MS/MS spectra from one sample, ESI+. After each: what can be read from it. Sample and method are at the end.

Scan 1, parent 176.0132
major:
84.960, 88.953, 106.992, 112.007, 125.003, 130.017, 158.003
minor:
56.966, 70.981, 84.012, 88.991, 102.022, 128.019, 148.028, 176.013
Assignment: Reads as calcium adduct ion (CaC6H6N3O+). RT = 2.7 min

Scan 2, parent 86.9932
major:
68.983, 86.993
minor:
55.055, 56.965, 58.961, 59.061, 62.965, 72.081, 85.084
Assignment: Likely inorganic or metal-containing ion. RT = 2.7 min

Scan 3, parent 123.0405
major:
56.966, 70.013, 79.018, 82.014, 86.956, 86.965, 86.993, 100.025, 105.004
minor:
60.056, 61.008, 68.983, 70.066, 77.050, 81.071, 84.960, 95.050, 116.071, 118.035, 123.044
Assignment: Reads as magnesium adduct ion (MgC4H7N2O+). A better scan would help confirm this. RT = 2.7 min

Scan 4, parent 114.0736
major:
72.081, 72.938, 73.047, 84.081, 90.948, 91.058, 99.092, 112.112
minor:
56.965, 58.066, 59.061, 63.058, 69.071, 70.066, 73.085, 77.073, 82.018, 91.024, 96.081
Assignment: No confident match or formula. RT = 2.7 min

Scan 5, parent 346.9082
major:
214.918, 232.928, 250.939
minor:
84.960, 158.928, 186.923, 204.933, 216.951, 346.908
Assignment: Likely inorganic or metal-containing ion. RT = 2.7 min

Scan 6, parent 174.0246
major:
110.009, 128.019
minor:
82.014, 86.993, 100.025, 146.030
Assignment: Reads as magnesium adduct ion (MgC4H8NO5+). RT = 2.7 min

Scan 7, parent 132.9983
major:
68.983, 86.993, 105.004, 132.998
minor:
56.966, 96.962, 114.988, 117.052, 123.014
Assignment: Reads as magnesium adduct ion (MgC2H5O5+). RT = 2.7 min

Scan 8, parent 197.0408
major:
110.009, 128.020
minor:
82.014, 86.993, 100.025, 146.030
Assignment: Reads as magnesium adduct ion (MgC6H9N2O4+). RT = 2.7 min

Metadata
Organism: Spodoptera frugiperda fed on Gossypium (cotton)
MS platform: Q Exactive
Preparation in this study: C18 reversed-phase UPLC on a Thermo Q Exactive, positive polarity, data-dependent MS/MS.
Run details: material: larval faeces; method: C18 reversed phase UPLC, positive mode, Q Exactive
Dataset: Massive Cotton pos gutcontent faeces
Repository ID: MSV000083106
